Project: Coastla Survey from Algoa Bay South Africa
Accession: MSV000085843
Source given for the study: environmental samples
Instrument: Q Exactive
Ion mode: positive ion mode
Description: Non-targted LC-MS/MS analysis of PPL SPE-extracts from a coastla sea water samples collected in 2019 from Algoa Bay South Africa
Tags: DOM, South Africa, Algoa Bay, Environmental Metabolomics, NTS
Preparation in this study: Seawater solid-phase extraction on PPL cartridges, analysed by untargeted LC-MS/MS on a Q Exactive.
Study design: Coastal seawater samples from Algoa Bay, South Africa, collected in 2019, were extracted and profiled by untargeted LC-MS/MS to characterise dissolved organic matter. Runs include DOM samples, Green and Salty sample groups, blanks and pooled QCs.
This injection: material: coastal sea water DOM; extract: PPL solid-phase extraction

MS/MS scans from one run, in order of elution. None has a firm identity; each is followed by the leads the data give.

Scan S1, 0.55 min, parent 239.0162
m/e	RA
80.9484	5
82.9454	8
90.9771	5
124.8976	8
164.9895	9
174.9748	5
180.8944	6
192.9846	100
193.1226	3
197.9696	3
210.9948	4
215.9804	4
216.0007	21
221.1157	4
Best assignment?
Likely inorganic or metal-containing ion. (p = 0.80)

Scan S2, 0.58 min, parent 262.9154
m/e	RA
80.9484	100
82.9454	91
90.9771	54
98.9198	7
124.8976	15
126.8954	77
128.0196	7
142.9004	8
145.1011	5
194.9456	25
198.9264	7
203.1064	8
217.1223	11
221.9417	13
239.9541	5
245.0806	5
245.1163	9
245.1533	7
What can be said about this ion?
Likely inorganic or metal-containing ion. (p = 0.80)

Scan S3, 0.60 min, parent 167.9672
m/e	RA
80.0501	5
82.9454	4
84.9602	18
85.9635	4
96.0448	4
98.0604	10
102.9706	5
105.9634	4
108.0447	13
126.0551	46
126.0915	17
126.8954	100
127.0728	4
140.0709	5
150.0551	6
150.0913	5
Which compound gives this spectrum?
No annotation.

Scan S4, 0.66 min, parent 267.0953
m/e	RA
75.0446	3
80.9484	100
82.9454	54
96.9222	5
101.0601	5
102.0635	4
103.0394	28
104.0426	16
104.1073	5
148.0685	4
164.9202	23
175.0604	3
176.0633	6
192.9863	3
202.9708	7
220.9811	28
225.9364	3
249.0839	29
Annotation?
Low-mass fragments fit 103.0394 C4H7O3+, 101.0601 C5H9O2+.

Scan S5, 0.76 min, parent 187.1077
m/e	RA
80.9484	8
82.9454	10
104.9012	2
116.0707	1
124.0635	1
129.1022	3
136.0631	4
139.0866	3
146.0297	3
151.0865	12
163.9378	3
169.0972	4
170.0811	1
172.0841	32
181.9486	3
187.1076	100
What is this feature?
Best ion formula, uncertain: C8H15N2O3+. (p = 0.53).
Peaks:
- 116.0707: C5H10NO2+
- 129.1022: C6H13N2O+
- 136.0631: C7H8N2O+•
- 139.0866: C7H11N2O+
- 151.0865: C8H11N2O+
- 169.0972: C8H13N2O2+
- 187.1076: precursor

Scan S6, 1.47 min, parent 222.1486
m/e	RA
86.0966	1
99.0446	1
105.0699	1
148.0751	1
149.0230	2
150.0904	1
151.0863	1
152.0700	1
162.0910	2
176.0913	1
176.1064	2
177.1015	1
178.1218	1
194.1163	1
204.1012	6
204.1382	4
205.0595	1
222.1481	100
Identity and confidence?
Best ion formula, uncertain: C13H20NO2+.

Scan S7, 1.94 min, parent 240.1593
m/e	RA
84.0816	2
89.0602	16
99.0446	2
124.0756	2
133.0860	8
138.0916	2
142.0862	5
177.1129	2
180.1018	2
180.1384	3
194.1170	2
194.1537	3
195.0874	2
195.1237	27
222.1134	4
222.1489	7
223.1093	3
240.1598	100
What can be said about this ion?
Best ion formula, uncertain: C13H22NO3+. Another ion of the same compound would help confirm this. (p = 0.82).
Peaks:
- 84.0816: C5H10N+
- 99.0446: C5H7O2+
- 124.0756: C7H10NO+
- 138.0916: C8H12NO+
- 142.0862: C7H12NO2+
- 180.1018: C10H14NO2+
- 180.1384: C11H18NO+
- 194.1170: C11H16NO2+
- 194.1537: C12H20NO+
- 222.1489: C13H20NO2+
- 240.1598: precursor

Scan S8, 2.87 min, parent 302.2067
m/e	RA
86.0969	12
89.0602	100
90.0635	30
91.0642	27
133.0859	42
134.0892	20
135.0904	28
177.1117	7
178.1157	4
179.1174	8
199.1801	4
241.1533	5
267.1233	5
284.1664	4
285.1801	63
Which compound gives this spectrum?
Neutral losses: NH3 to 285.1801. Low-mass fragments fit 133.0859 C6H13O3+, 89.0602 C4H9O2+, 86.0969 C5H12N+. Often a marker: 133.0859 (polyethylene glycol unit), 89.0602 (polyethylene glycol unit); isomers are possible.

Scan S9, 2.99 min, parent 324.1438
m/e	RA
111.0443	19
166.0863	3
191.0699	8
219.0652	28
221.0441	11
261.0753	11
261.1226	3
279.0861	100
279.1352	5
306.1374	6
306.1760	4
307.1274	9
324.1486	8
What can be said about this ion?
Best ion formula, uncertain: C16H22NO6+. (p = 0.83).
Peaks:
- 111.0443: C6H7O2+
- 191.0699: C11H11O3+
- 219.0652: C12H11O4+
- 221.0441: C11H9O5+
- 279.0861: C14H15O6+
- 324.1486: precursor

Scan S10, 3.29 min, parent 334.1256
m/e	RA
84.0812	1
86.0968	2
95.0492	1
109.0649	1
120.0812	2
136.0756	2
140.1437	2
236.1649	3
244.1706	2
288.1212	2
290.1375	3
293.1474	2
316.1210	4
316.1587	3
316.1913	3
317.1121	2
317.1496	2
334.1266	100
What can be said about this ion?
Best ion formula, uncertain: C15H21NNaO6+. This scan alone may not settle the call. (p = 0.85).
Peaks:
- 84.0812: C5H10N+
- 86.0968: C5H12N+
- 95.0492: C6H7O+
- 109.0649: C7H9O+
- 120.0812: C8H10N+
- 136.0756: C8H10NO+
- 140.1437: C9H18N+
- 288.1212: C14H19NNaO4+
- 290.1375: C14H21NNaO4+
- 334.1266: precursor

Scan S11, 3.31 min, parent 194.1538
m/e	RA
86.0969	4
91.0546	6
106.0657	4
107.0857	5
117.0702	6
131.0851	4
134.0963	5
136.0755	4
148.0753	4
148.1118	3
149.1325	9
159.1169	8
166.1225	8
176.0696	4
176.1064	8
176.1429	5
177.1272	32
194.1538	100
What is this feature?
C12H20NO+; most likely C12H19NO as [M+H]+. No structure assigned. (p = 0.85).
Peaks:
- 86.0969: C5H12N+
- 91.0546: C7H7+
- 106.0657: C7H8N+
- 107.0857: C8H11+
- 117.0702: C9H9+
- 131.0851: C10H11+
- 134.0963: C9H12N+
- 136.0755: C8H10NO+
- 148.1118: C10H14N+
- 149.1325: C11H17+
- 159.1169: C12H15+
- 166.1225: C10H16NO+
- 176.1429: C12H18N+
- 177.1272: C12H17O+
- 194.1538: precursor

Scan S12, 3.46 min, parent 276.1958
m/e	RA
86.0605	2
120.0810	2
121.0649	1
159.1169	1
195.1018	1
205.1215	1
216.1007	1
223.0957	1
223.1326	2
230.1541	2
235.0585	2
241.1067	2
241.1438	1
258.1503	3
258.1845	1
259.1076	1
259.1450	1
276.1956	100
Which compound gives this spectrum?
Best ion formula, uncertain: C17H26NO2+.

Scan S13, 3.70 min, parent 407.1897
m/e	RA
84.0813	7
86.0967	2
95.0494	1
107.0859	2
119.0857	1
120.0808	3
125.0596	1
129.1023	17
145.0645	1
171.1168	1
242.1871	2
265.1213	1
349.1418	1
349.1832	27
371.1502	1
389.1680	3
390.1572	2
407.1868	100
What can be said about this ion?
Low-mass fragments fit 129.1023 C6H13N2O+, 120.0808 C8H10N+, 107.0859 C8H11+, 86.0967 C5H12N+, 84.0813 C5H10N+. Often a marker: 84.0813 (lysine or pipecolate immonium); isomers are possible.

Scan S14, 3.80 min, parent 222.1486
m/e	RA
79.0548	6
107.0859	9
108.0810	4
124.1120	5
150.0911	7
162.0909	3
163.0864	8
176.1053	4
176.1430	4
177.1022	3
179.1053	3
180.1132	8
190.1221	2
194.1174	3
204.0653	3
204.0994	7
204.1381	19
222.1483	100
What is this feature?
Best ion formula, uncertain: C13H20NO2+. (p = 0.79).
Peaks:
- 79.0548: C6H7+
- 107.0859: C8H11+
- 108.0810: C7H10N+
- 124.1120: C8H14N+
- 150.0911: C9H12NO+
- 162.0909: C10H12NO+
- 176.1430: C12H18N+
- 190.1221: C12H16NO+
- 194.1174: C11H16NO2+
- 204.1381: C13H18NO+
- 222.1483: precursor

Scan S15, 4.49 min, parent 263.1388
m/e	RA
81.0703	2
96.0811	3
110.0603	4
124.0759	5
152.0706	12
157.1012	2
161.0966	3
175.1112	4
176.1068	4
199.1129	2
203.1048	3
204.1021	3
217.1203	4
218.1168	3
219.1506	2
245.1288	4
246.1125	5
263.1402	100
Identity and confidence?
Ion formula C14H19N2O3+; adduct and structure open. This scan alone may not settle the call. (p = 0.94).
Peaks:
- 81.0703: C6H9+
- 96.0811: C6H10N+
- 110.0603: C6H8NO+
- 124.0759: C7H10NO+
- 152.0706: C8H10NO2+
- 157.1012: C12H13+
- 161.0966: C11H13O+
- 175.1112: C12H15O+
- 176.1068: C11H14NO+
- 204.1021: C12H14NO2+
- 219.1506: C13H19N2O+
- 245.1288: C14H17N2O2+
- 246.1125: C14H16NO3+
- 263.1402: precursor

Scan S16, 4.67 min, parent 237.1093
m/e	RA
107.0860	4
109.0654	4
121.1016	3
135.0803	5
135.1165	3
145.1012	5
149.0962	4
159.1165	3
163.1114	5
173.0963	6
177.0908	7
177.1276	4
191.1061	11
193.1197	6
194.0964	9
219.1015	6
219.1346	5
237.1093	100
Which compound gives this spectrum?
C11H18NaO4+; most likely C11H18O4 as [M+Na]+. No structure assigned. Another ion of the same compound would help confirm this. (p = 0.76).
Peaks:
- 107.0860: C8H11+
- 109.0654: C7H9O+
- 121.1016: C9H13+
- 135.0803: C9H11O+
- 135.1165: C10H15+
- 145.1012: C11H13+
- 149.0962: C10H13O+
- 163.1114: C11H15O+
- 177.0908: C11H13O2+
- 193.1197: C10H18NaO2+
- 237.1093: precursor

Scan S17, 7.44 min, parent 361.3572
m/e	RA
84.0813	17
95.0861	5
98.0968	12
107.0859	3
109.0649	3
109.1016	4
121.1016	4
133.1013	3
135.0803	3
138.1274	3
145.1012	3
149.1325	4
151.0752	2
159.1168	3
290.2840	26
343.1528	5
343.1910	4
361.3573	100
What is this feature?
C24H45N2+; most likely C24H44N2 as [M+H]+. No structure assigned. (p = 0.81).
Peaks:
- 84.0813: C5H10N+
- 95.0861: C7H11+
- 98.0968: C6H12N+
- 107.0859: C8H11+
- 109.1016: C8H13+
- 121.1016: C9H13+
- 133.1013: C10H13+
- 138.1274: C9H16N+
- 145.1012: C11H13+
- 149.1325: C11H17+
- 159.1168: C12H15+
- 290.2840: C20H36N+
- 361.3573: precursor

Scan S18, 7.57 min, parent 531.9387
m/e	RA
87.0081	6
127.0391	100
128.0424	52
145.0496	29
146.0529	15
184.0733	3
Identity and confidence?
Low-mass fragments fit 145.0496 C6H9O4+, 127.0391 C6H7O3+, 87.0081 C3H3O3+.

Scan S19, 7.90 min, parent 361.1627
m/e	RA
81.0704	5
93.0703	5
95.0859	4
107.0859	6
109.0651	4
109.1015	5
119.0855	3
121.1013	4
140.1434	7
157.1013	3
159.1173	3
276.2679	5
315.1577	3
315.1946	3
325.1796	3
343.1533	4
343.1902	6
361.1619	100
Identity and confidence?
Best ion formula, uncertain: C18H26NaO6+. (p = 0.72).
Peaks:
- 81.0704: C6H9+
- 93.0703: C7H9+
- 95.0859: C7H11+
- 107.0859: C8H11+
- 109.0651: C7H9O+
- 109.1015: C8H13+
- 119.0855: C9H11+
- 121.1013: C9H13+
- 157.1013: C12H13+
- 159.1173: C12H15+
- 315.1577: C17H24NaO4+
- 343.1533: C18H24NaO5+
- 361.1619: precursor

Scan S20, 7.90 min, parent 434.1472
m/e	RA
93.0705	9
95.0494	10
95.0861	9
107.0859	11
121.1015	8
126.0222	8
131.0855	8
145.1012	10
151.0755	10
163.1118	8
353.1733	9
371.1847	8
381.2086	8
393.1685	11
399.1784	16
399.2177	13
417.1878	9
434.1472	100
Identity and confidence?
Ion formula C25H21N3NaO3+; adduct and structure open. Likely class: Benzene and substituted derivatives. Another ion of the same compound would help confirm this. (p = 0.98).
Peaks:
- 93.0705: C7H9+
- 95.0494: C6H7O+
- 95.0861: C7H11+
- 107.0859: C8H11+
- 121.1015: C9H13+
- 131.0855: C10H11+
- 145.1012: C11H13+
- 151.0755: C9H11O2+
- 163.1118: C11H15O+
- 434.1472: precursor

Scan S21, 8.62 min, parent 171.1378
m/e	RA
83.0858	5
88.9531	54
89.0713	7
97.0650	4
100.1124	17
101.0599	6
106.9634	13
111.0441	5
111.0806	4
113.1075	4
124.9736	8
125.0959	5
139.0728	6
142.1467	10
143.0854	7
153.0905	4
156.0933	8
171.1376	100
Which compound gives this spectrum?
C10H19O2+; most likely C10H18O2 as [M+H]+. No structure assigned.

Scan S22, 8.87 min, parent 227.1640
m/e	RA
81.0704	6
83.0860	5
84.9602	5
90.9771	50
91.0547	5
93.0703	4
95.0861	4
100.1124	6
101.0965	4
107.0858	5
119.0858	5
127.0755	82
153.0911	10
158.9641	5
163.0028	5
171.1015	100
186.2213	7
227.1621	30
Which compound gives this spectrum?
C13H23O3+; most likely C13H22O3 as [M+H]+. No structure assigned. (p = 0.83).
Peaks:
- 81.0704: C6H9+
- 83.0860: C6H11+
- 91.0547: C7H7+
- 101.0965: C6H13O+
- 107.0858: C8H11+
- 119.0858: C9H11+
- 127.0755: C7H11O2+
- 153.0911: C9H13O2+
- 171.1015: C9H15O3+
- 227.1621: precursor

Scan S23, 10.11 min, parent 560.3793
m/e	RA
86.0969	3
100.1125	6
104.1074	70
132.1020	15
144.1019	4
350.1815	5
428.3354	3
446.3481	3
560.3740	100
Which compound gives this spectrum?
Candidate ion formulas, none certain: C29H54NO9+ (score 0.90, explains 93%). The first would be C29H53NO9 as [M+H]+. If C29H54NO9+: main product ions: 446.3481 C24H48NO6+, 350.1815 C15H28NO8+, 144.1019 C7H14NO2+, 132.1020 C6H14NO2+, 104.1074 C5H14NO+, 100.1125 C6H14N+, 86.0969 C5H12N+.

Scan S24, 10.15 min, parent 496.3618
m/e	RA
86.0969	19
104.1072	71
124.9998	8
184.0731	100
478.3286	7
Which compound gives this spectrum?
Low-mass fragments fit 104.1072 C5H14NO+, 86.0969 C5H12N+. Often a marker: 104.1072 (choline); isomers are possible.

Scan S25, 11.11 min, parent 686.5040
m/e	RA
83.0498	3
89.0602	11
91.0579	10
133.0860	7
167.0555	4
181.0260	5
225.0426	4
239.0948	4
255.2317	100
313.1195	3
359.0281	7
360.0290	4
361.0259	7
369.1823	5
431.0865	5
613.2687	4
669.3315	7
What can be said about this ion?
Low-mass fragments fit 133.0860 C6H13O3+, 89.0602 C4H9O2+.
